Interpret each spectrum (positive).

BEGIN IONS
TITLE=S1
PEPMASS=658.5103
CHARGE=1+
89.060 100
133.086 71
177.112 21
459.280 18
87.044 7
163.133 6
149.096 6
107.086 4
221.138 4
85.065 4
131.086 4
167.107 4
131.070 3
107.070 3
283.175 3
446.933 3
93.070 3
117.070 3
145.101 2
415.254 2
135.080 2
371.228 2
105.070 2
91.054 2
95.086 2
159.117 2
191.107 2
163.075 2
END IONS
Ion C33H72NO11+, likely [M+NH4]+ of C33H68O11; structure open. Likely class: Organooxygen compounds. Retention time: 11.1 min.
Assigned peaks: 87.044 C4H7O2+ | 89.060 C4H9O2+ | 107.086 C8H11+ | 133.086 C6H13O3+ | 149.096 C10H13O+ | 163.133 C8H19O3+ | 177.112 C8H17O4+ | 459.280 C20H43O11+
Possible structures for C33H68O11 [M+NH4]+ (probability): C13-Alcohol-10-ethoxylate, CCCCCCCCCCCCCOCCOCCOCCOCCOCCOCCOCCOCCOCCOCCO 0.22 | CCCCCCCCCCCC(C)OCCOCCOCCOCCOCCOCCOCCOCCOCCOCCO 0.20 | CC(C)CCCCCCCCCCOCCOCCOCCOCCOCCOCCOCCOCCOCCOCCO 0.05 | none of these 0.53

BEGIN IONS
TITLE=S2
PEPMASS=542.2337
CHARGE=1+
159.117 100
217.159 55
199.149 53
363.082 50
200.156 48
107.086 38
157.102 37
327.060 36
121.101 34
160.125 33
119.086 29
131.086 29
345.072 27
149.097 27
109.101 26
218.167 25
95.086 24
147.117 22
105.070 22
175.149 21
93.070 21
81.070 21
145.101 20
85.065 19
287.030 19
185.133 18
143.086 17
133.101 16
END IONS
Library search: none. No confident formula. Small ions: 159.117 C12H15+, 157.102 C12H13+, 149.097 C10H13O+, 147.117 C11H15+, 145.101 C11H13+, 143.086 C11H11+, 133.101 C10H13+, 131.086 C10H11+, 121.101 C9H13+, 119.086 C9H11+, 109.101 C8H13+, 107.086 C8H11+, 105.070 C8H9+, 95.086 C7H11+, 93.070 C7H9+, 85.065 C5H9O+, 81.070 C6H9+. Retention time: 11.1 min.

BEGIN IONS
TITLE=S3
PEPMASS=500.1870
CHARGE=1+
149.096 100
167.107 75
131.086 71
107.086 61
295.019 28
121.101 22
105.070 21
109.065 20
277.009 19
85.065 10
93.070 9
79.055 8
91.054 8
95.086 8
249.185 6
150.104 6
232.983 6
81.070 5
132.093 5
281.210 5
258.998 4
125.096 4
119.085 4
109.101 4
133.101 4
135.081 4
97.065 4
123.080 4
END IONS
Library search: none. Candidate ion formulas, none certain: C21H30N3O11+, score 0.44. Small ions: 167.107 C10H15O2+, 149.096 C10H13O+, 131.086 C10H11+, 121.101 C9H13+, 109.065 C7H9O+, 107.086 C8H11+, 105.070 C8H9+, 95.086 C7H11+, 93.070 C7H9+, 91.054 C7H7+, 85.065 C5H9O+, 81.070 C6H9+, 79.055 C6H7+. Retention time: 11.1 min.

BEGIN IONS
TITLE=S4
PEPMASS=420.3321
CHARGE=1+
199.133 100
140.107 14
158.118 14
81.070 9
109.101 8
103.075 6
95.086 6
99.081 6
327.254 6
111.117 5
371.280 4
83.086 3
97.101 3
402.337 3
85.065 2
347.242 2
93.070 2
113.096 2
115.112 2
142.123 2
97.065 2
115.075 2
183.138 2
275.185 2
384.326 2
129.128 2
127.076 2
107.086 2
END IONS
Tentative composition C22H46NO6+. Retention time: 11.1 min.
Assigned peaks: 81.070 C6H9+ | 95.086 C7H11+ | 99.081 C6H11O+ | 103.075 C5H11O2+ | 109.101 C8H13+ | 111.117 C8H15+ | 158.118 C8H16NO2+ | 199.133 C11H19O3+ | 327.254 C19H35O4+

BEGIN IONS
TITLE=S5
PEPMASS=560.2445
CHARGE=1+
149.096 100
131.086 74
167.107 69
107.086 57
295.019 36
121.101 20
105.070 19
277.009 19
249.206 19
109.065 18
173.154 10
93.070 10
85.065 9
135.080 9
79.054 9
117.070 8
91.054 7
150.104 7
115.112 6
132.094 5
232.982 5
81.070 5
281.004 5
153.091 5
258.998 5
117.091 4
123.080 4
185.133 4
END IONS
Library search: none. Candidate ion formulas, none certain: C24H38N3O12+, score 0.64. Top candidate: [M+H]+ of C24H37N3O12. Assuming C24H38N3O12+: main product ions: 295.019 C11H7N2O8+, 249.206 C13H29O4+, 185.133 C14H17+, 173.154 C10H21O2+, 167.107 C10H15O2+, 153.091 C9H13O2+, 149.096 C10H13O+, 135.080 C9H11O+, 131.086 C10H11+, 123.080 C8H11O+, 121.101 C9H13+, 117.091 C6H13O2+, 117.070 C9H9+, 115.112 C7H15O+, 109.065 C7H9O+, 107.086 C8H11+, 105.070 C8H9+, 93.070 C7H9+, 91.054 C7H7+, 85.065 C5H9O+, 81.070 C6H9+, 79.054 C6H7+. Retention time: 11.1 min.

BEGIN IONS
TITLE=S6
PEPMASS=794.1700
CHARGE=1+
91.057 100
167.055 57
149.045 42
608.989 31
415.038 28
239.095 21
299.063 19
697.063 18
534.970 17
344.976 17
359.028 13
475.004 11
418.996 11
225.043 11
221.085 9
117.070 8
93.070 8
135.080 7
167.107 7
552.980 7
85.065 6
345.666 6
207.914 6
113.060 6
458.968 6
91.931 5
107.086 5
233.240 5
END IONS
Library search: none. No confident formula. Small ions: 167.107 C10H15O2+, 149.045 C5H9O5+, 135.080 C9H11O+, 117.070 C9H9+, 107.086 C8H11+, 93.070 C7H9+, 85.065 C5H9O+. Retention time: 11.1 min.

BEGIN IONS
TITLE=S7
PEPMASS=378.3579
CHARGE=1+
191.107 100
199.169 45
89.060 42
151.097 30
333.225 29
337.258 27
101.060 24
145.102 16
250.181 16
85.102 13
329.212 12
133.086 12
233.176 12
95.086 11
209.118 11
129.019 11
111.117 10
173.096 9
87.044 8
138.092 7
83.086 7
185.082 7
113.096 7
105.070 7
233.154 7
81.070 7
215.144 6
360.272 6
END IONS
Tentative composition C21H48NO4+. Retention time: 11.2 min.

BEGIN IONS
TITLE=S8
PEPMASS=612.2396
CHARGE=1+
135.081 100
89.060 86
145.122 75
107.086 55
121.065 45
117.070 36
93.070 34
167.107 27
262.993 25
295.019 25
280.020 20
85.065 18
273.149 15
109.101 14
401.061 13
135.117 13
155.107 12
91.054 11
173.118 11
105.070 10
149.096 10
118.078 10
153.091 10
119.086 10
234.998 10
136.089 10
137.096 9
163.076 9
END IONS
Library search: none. Candidate ion formulas, none certain: C27H38N3O13+, score 0.14. Small ions: 167.107 C10H15O2+, 155.107 C9H15O2+, 153.091 C9H13O2+, 149.096 C10H13O+, 145.122 C8H17O2+, 137.096 C9H13O+, 135.117 C10H15+, 135.081 C9H11O+, 121.065 C8H9O+, 119.086 C9H11+, 117.070 C9H9+, 109.101 C8H13+, 107.086 C8H11+, 105.070 C8H9+, 93.070 C7H9+, 91.054 C7H7+, 89.060 C4H9O2+, 85.065 C5H9O+. Retention time: 11.2 min.

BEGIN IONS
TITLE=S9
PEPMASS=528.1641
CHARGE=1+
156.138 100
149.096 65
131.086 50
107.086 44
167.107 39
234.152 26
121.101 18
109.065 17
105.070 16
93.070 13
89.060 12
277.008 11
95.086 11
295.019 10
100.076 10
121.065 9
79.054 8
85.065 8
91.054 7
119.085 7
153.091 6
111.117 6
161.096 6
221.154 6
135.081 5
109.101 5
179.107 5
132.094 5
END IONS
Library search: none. Candidate ion formulas, none certain: C22H30N3O10S+, score 0.10. Small ions: 167.107 C10H15O2+, 156.138 C9H18NO+, 149.096 C10H13O+, 135.081 C9H11O+, 131.086 C10H11+, 121.101 C9H13+, 121.065 C8H9O+, 119.085 C9H11+, 111.117 C8H15+, 109.101 C8H13+, 109.065 C7H9O+, 107.086 C8H11+, 105.070 C8H9+, 100.076 C5H10NO+, 95.086 C7H11+, 93.070 C7H9+, 91.054 C7H7+, 89.060 C4H9O2+, 85.065 C5H9O+, 79.054 C6H7+. Retention time: 11.2 min.

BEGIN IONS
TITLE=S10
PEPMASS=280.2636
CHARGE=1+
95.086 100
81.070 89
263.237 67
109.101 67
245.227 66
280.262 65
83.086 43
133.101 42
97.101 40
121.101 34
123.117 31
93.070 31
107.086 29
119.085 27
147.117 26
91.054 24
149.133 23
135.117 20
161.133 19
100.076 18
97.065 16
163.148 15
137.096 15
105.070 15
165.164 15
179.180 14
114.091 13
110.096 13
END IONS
Probably FA 18:2 amide, C18H33NO, as [M+H]+. Retention time: 11.2 min.
Assigned peaks: 81.070 C6H9+ | 83.086 C6H11+ | 91.054 C7H7+ | 93.070 C7H9+ | 95.086 C7H11+ | 97.065 C6H9O+ | 97.101 C7H13+ | 100.076 C5H10NO+ | 105.070 C8H9+ | 107.086 C8H11+ | 109.101 C8H13+ | 110.096 C7H12N+ | 114.091 C6H12NO+ | 119.085 C9H11+ | 121.101 C9H13+ | 123.117 C9H15+ | 133.101 C10H13+ | 135.117 C10H15+ | 137.096 C9H13O+ | 147.117 C11H15+ | 149.133 C11H17+ | 163.148 C12H19+ | 165.164 C12H21+ | 179.180 C13H23+ | 245.227 C18H29+ | 263.237 C18H31O+ | 280.262 precursor

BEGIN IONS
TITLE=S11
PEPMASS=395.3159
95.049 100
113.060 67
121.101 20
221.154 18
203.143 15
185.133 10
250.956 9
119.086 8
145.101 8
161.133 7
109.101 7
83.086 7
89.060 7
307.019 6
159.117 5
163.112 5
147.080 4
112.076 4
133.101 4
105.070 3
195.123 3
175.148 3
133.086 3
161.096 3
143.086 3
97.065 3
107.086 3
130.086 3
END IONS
Ion C24H43O4+, likely [M+H]+ of C24H42O4; structure open. Retention time: 11.2 min.
Assigned peaks: 83.086 C6H11+ | 95.049 C6H7O+ | 109.101 C8H13+ | 113.060 C6H9O2+ | 119.086 C9H11+ | 121.101 C9H13+ | 145.101 C11H13+ | 147.080 C10H11O+ | 159.117 C12H15+ | 161.133 C12H17+ | 163.112 C11H15O+ | 185.133 C14H17+ | 203.143 C14H19O+ | 221.154 C14H21O2+

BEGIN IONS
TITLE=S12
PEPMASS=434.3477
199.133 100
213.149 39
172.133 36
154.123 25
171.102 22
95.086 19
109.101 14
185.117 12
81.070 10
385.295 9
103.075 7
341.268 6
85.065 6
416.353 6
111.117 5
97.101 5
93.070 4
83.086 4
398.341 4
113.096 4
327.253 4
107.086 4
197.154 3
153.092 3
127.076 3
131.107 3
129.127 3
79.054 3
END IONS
Tentative composition C23H48NO6+. A better scan would help confirm this. Retention time: 11.2 min.
Assigned peaks: 81.070 C6H9+ | 83.086 C6H11+ | 85.065 C5H9O+ | 93.070 C7H9+ | 95.086 C7H11+ | 97.101 C7H13+ | 103.075 C5H11O2+ | 109.101 C8H13+ | 111.117 C8H15+ | 113.096 C7H13O+ | 154.123 C9H16NO+ | 171.102 C9H15O3+ | 172.133 C9H18NO2+ | 185.117 C10H17O3+ | 199.133 C11H19O3+ | 213.149 C12H21O3+ | 341.268 C20H37O4+ | 385.295 C22H41O5+

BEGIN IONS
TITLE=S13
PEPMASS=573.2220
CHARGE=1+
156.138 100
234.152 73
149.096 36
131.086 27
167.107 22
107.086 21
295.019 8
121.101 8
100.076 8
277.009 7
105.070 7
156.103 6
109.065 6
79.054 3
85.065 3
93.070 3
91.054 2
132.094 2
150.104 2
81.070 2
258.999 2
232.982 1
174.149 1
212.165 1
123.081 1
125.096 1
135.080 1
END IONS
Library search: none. Candidate ion formulas, none certain: C24H37N4O10S+, score 0.19. Small ions: 167.107 C10H15O2+, 156.138 C9H18NO+, 149.096 C10H13O+, 131.086 C10H11+, 121.101 C9H13+, 109.065 C7H9O+, 107.086 C8H11+, 105.070 C8H9+, 100.076 C5H10NO+. Retention time: 11.2 min.

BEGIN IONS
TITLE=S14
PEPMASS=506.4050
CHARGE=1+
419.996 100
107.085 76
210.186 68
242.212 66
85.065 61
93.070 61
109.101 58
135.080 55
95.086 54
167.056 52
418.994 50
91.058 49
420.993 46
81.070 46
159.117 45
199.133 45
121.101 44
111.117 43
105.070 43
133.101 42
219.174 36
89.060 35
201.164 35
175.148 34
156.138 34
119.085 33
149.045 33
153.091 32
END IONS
Tentative composition C27H56NO7+. Another ion of the same compound would help confirm this. Retention time: 11.3 min.
Assigned peaks: 81.070 C6H9+ | 85.065 C5H9O+ | 93.070 C7H9+ | 95.086 C7H11+ | 105.070 C8H9+ | 107.085 C8H11+ | 109.101 C8H13+ | 111.117 C8H15+ | 119.085 C9H11+ | 121.101 C9H13+ | 133.101 C10H13+ | 135.080 C9H11O+ | 149.045 C5H9O5+ | 153.091 C9H13O2+ | 156.138 C9H18NO+ | 159.117 C12H15+ | 167.056 C5H11O6+ | 175.148 C13H19+ | 199.133 C11H19O3+ | 201.164 C15H21+ | 210.186 C13H24NO+ | 219.174 C15H23O+ | 242.212 C14H28NO2+

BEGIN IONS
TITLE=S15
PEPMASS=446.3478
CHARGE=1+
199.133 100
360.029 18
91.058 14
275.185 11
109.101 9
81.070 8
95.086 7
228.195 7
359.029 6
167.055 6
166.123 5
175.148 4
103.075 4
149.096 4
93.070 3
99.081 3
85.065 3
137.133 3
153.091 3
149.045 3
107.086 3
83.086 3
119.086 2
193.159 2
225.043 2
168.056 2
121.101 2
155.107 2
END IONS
Ion C24H48NO6+, likely [M+NH4]+ of C24H44O6; structure open. Retention time: 11.3 min.
Assigned peaks: 81.070 C6H9+ | 95.086 C7H11+ | 109.101 C8H13+ | 166.123 C10H16NO+ | 167.055 C5H11O6+ | 175.148 C13H19+ | 199.133 C11H19O3+ | 228.195 C13H26NO2+ | 275.185 C14H27O5+

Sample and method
Source given for the study: environmental samples
MS platform: Q Exactive
Preparation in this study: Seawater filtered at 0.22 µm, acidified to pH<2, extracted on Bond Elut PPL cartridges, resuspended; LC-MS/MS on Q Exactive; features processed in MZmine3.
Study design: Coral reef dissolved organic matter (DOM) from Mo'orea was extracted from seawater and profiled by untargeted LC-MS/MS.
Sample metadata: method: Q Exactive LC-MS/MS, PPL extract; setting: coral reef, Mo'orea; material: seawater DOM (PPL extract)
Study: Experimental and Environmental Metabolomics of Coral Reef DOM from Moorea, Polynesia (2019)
